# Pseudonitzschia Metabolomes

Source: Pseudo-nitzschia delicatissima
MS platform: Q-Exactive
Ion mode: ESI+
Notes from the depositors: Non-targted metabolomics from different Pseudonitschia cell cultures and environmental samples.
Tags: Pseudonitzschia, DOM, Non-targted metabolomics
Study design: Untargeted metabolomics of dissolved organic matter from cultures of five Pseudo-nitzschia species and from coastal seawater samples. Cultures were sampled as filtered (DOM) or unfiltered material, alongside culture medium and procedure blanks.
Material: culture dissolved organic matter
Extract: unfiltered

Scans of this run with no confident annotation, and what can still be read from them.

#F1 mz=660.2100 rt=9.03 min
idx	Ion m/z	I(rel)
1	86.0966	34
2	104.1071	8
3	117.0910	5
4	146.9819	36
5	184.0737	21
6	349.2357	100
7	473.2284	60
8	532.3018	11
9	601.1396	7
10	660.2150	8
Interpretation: Small ions: 104.1071 C5H14NO+, 86.0966 C5H12N+.

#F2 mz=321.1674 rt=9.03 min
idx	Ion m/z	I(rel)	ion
1	81.0702	4	C6H9+
2	107.0856	2	C8H11+
3	109.0651	5	C7H9O+
4	109.1017	3	C8H13+
5	149.0964	3	C10H13O+
6	163.0754	2	C10H11O2+
7	204.0759	12	C10H13NaO3+•
8	261.1487	4	C16H21O3+ (H5NaO2 lost)
9	289.1397	7
10	321.1679	100	C16H26NaO5+ precursor
Interpretation: Tentative composition C16H26NaO5+.

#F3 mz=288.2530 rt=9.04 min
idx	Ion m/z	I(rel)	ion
1	102.0551	20	C4H8NO2+
2	116.0707	52	C5H10NO2+
3	270.2433	3	C16H32NO2+ (H2O lost)
4	288.2533	100	C16H34NO3+ precursor
Interpretation: Tentatively 2-(dodecylamino)-3-hydroxybutanoic acid, CCCCCCCCCCCCNC(C(=O)O)C(C)O or a related isomer (C16H33NO3, [M+H]+).
Chance of each structure for C16H33NO3 [M+H]+: 0.59 2-(dodecylamino)-3-hydroxybutanoic acid, CCCCCCCCCCCCNC(C(=O)O)C(C)O; 0.41 not listed

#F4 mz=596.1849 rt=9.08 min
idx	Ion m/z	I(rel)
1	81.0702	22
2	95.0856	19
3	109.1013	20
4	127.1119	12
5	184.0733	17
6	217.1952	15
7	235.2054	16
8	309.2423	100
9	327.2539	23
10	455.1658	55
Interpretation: Neutral losses: C2H8NO4P to 455.1658. Small ions: 127.1119 C8H15O+, 109.1013 C8H13+, 95.0856 C7H11+, 81.0702 C6H9+.

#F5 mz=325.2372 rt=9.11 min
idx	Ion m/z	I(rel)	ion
1	81.0702	57	C6H9+
2	93.0700	47	C7H9+
3	95.0857	64	C7H11+
4	107.0857	43	C8H11+
5	109.1013	50	C8H13+
6	121.1014	71	C9H13+
7	135.1169	82	C10H15+
8	145.1016	39	C11H13+
9	215.1798	82	C16H23+
10	233.1904	100	C16H25O+ (C3H8O3 lost)
Interpretation: Likely the lipid MG 16:3 (C19H32O4, [M+H]+).

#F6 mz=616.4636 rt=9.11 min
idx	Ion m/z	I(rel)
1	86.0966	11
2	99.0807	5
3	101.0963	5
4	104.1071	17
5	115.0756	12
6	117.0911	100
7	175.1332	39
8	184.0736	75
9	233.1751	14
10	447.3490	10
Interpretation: Small ions: 117.0911 C6H13O2+, 115.0756 C6H11O2+, 104.1071 C5H14NO+, 86.0966 C5H12N+. Commonly read as 104.1071 (choline), though other structures fit.

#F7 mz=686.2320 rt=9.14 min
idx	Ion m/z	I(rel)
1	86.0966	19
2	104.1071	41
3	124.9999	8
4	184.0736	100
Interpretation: Small ions: 104.1071 C5H14NO+, 86.0966 C5H12N+. Commonly read as 104.1071 (choline), though other structures fit.

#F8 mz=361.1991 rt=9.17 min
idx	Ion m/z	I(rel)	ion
1	95.0859	3	C7H11+
2	137.0576	7	C6H10NaO2+
3	149.0583	4	C7H10NaO2+
4	217.0850	4
5	223.0943	7	C10H16NaO4+
6	231.1000	5	C12H16NaO3+
7	292.1277	5	C14H21NaO5+•
8	320.1910	8
9	343.1883	5	C19H28NaO4+ (H2O lost)
10	361.1992	100	C19H30NaO5+ precursor
Interpretation: Tentative composition C19H30NaO5+.
Chance of each structure for C19H30O5 [M+Na]+: 0.26 idebenone, COC1=C(OC)C(=O)C(CCCCCCCCCCO)=C(C)C1=O; 0.06 Dodecyl gallate, CCCCCCCCCCCCOC(=O)c1cc(O)c(O)c(O)c1; 0.68 not listed

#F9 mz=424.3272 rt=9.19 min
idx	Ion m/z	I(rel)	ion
1	81.0701	11	C6H9+
2	99.0806	30	C6H11O+
3	101.0962	9	C6H13O+
4	115.0755	34	C6H11O2+
5	117.0912	18	C6H13O2+
6	157.1226	100	C9H17O2+
7	175.1330	8	C9H19O3+
8	215.1645	8	C12H23O3+
9	283.2266	46
10	407.2997	9	C21H43O7+ (NH3 lost)
Interpretation: Tentatively C=CCOCC(C)OCC(C)OCC(C)OCC(C)OCC(C)OCC(C)O (C21H42O7, [M+NH4]+).
Chance of each structure for C21H42O7 [M+NH4]+: 0.61 C=CCOCC(C)OCC(C)OCC(C)OCC(C)OCC(C)OCC(C)O; 0.39 not listed

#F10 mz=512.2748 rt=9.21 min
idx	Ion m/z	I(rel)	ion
1	86.0966	15	C5H12N+
2	104.1071	100	C5H14NO+
3	146.9819	17	C2H5NaO4P+
4	184.0737	6
5	453.2019	62	C21H35NaO7P+ (C3H9N lost)
6	512.2758	14	C24H44NNaO7P+ precursor
Interpretation: Tentatively the lipid LPC 16:3 (C24H44NO7P, [M+Na]+).

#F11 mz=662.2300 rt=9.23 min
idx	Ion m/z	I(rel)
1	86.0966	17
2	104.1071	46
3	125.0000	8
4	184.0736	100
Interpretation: Small ions: 104.1071 C5H14NO+, 86.0966 C5H12N+. Commonly read as 104.1071 (choline), though other structures fit.

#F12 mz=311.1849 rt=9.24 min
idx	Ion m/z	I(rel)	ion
1	111.0441	5	C6H7O2+
2	153.0548	10	C8H9O3+
3	181.0496	5	C9H9O4+
4	191.1068	5	C12H15O2+
5	209.1174	100	C12H17O3+
6	237.1123	73	C13H17O4+ (C4H10O lost)
7	255.1227	13	C13H19O5+ (C4H8 lost)
8	293.1745	6	C17H25O4+ (H2O lost)
9	311.1852	5	C17H27O5+ precursor
Interpretation: Likely formula C17H26O5 ([M+H]+, ion C17H27O5+).

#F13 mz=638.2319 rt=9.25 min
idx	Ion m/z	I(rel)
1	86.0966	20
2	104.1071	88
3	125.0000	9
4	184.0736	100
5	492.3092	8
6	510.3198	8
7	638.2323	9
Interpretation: Small ions: 104.1071 C5H14NO+, 86.0966 C5H12N+. Commonly read as 104.1071 (choline), though other structures fit.

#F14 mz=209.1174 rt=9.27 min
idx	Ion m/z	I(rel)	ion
1	84.9599	100
2	102.9705	27
3	107.0858	30	C8H11+
4	111.0442	27	C6H7O2+ (C6H10O lost)
5	117.9597	27
6	121.1012	27	C9H13+ (C3H4O3 lost)
7	149.0968	37	C10H13O+ (C2H4O2 lost)
8	163.1122	30	C11H15O+ (CH2O2 lost)
9	191.1072	34	C12H15O2+ (H2O lost)
10	209.1174	96	C12H17O3+ precursor
Interpretation: Ion formula C12H17O3+; adduct and structure open.

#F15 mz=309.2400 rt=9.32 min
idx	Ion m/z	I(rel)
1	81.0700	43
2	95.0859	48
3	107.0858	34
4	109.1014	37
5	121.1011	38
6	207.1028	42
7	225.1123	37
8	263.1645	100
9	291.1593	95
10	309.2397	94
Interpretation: Tentative composition C17H34NaO3+. Another ion of the same compound would help confirm this.

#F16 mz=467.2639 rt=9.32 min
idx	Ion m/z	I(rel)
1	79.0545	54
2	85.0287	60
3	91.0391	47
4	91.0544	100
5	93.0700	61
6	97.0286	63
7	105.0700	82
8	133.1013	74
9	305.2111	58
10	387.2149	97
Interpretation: Neutral losses: C6H10O5 to 305.2111. Small ions: 133.1013 C10H13+, 105.0700 C8H9+, 97.0286 C5H5O2+, 93.0700 C7H9+, 91.0544 C7H7+, 91.0391 C3H7O3+, 85.0287 C4H5O2+, 79.0545 C6H7+. Commonly read as 91.0544 (benzyl or tropylium), though other structures fit.

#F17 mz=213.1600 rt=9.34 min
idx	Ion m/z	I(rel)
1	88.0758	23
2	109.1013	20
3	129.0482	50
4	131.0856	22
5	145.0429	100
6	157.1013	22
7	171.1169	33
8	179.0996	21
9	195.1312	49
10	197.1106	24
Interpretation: Tentative composition C11H21N2O2+. The call may need more than this one scan.

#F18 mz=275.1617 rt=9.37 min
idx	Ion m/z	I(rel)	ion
1	109.1012	3	C8H13+
2	121.1013	5	C9H13+
3	157.1018	5	C12H13+
4	199.1486	5	C15H19+ (H5NaO3 lost)
5	201.1280	3	C14H17O+ (CH7NaO2 lost)
6	205.1592	5	C14H21O+ (CH3NaO2 lost)
7	215.1433	6	C15H19O+ (H5NaO2 lost)
8	227.2558	4
9	257.1906	6
10	275.1618	100	C15H24NaO3+ precursor
Interpretation: Tentative composition C15H24NaO3+.

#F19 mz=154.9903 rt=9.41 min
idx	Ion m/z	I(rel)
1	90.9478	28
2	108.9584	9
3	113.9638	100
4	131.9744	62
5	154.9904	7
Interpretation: Probably not a sample metabolite as such: iron adduct ion, FeC4H7N2O+.

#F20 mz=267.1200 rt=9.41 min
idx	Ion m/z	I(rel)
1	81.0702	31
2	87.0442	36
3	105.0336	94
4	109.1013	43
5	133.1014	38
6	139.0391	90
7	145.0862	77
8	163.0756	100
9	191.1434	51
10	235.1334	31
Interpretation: Small ions: 145.0862 C7H13O3+, 109.1013 C8H13+, 87.0442 C4H7O2+, 81.0702 C6H9+.

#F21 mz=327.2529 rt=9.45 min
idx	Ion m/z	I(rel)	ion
1	81.0701	19	C6H9+
2	95.0856	25	C7H11+
3	98.9843	100
4	109.1013	15	C8H13+
5	121.1013	11	C9H13+
6	135.1171	12	C10H15+
7	169.0864	11	C9H13O3+
8	174.9923	19
9	217.1954	21	C16H25+
10	235.2059	15	C16H27O+ (C3H8O3 lost)
Interpretation: Ion formula C19H35O4+; adduct and structure open.

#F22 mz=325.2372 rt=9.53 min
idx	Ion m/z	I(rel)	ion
1	81.0701	65	C6H9+
2	93.0700	51	C7H9+
3	95.0856	75	C7H11+
4	107.0856	51	C8H11+
5	121.1013	74	C9H13+
6	135.1170	77	C10H15+
7	215.1799	91	C16H23+
8	233.1903	100	C16H25O+ (C3H8O3 lost)
9	265.1799	69	C16H25O3+ (C3H8O lost)
10	293.1746	68
Interpretation: Likely the lipid MG 16:3 (C19H32O4, [M+H]+).

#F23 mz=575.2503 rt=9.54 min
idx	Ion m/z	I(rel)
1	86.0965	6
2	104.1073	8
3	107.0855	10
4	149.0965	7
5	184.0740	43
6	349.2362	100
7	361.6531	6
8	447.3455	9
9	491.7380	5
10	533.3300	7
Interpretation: Small ions: 149.0965 C10H13O+, 107.0855 C8H11+, 104.1073 C5H14NO+, 86.0965 C5H12N+.

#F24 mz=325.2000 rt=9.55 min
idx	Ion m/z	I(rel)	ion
1	95.0856	12	C7H11+
2	121.1013	12	C9H13+
3	167.1069	43	C10H15O2+
4	209.1174	19	C12H17O3+
5	215.1799	12	C16H23+
6	233.1904	14	C16H25O+ (C2H4O4 lost)
7	237.1122	14	C13H17O4+ (C5H12O lost)
8	265.1799	86	C16H25O3+ (C2H4O2 lost)
9	293.1747	100	C17H25O4+ (CH4O lost)
10	325.2019	20	C18H29O5+ precursor
Interpretation: Likely formula C18H28O5 ([M+H]+, ion C18H29O5+).

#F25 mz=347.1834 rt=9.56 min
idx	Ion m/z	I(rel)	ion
1	95.0857	3	C7H11+
2	105.0701	3	C8H9+
3	121.1014	3	C9H13+
4	129.0184	39	C5H5O4+
5	131.0855	3	C10H11+
6	149.0963	4	C10H13O+
7	157.0132	6	C6H5O5+
8	185.0813	13	C9H13O4+
9	287.1635	5
10	347.1836	100	C18H28NaO5+ precursor
Interpretation: Tentative composition C18H28NaO5+.

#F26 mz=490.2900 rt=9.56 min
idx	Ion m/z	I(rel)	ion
1	85.1014	5	C6H13+
2	86.0966	34	C5H12N+
3	95.0857	9	C7H11+
4	104.1071	5	C5H14NO+
5	109.1013	5	C8H13+
6	146.9819	100	C2H5NaO4P+
7	184.0736	7
8	285.2423	60	C17H33O3+
9	431.2176	67	C19H37NaO7P+ (C3H9N lost)
10	490.2912	32	C22H46NNaO7P+ precursor
Interpretation: Tentatively the lipid LPC 14:0 (C22H46NO7P, [M+Na]+).

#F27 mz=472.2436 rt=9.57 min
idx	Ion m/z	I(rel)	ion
1	81.0701	13	C6H9+
2	86.0965	12	C5H12N+
3	120.9667	12
4	184.0735	25
5	185.0768	11
6	186.0784	25
7	187.0810	12
8	309.2430	14	C19H33O3+
9	411.1907	29	C19H33NaO6P+ (C2H7NO lost)
10	429.2023	100	C19H35NaO7P+ (C2H5N lost)
Interpretation: Likely the lipid LPE 16:2 (C21H40NO7P, [M+Na]+).

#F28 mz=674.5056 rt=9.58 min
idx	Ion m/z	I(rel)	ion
1	86.0965	6
2	104.1071	15
3	115.0757	12	C6H11O2+
4	117.0911	100	C6H13O2+
5	131.0702	4	C6H11O3+
6	175.1330	43	C9H19O3+
7	184.0737	29	C9H12O4+•
8	233.1750	14	C12H25O4+
9	447.3458	11
Interpretation: [M+NH4]+ of C33H68O12; probably PPG (11), CC(O)COC(C)COC(C)COC(C)COC(C)COC(C)COC(C)COC(C)COC(C)COC(C)COC(C)CO or a near isomer. Class: Organooxygen compounds.
Chance of each structure for C33H68O12 [M+NH4]+: 0.42 PPG (11), CC(O)COC(C)COC(C)COC(C)COC(C)COC(C)COC(C)COC(C)COC(C)COC(C)COC(C)CO; 0.58 not listed

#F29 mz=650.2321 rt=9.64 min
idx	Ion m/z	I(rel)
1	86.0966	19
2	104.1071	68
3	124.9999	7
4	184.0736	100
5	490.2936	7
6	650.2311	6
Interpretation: Small ions: 104.1071 C5H14NO+, 86.0966 C5H12N+. Commonly read as 104.1071 (choline), though other structures fit.

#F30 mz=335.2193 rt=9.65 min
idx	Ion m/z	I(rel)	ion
1	81.0702	4	C6H9+
2	95.0856	4	C7H11+
3	109.1013	4	C8H13+
4	119.0852	4	C9H11+
5	121.1013	5	C9H13+
6	123.0806	5	C8H11O+
7	247.2031	23	C15H28NaO+ (C3H4O3 lost)
8	273.2181	6	C17H30NaO+ (CH2O3 lost)
9	317.2095	23	C18H30NaO3+ (H2O lost)
10	335.2199	100	C18H32NaO4+ precursor
Interpretation: Likely formula C18H32O4 ([M+Na]+, ion C18H32NaO4+).
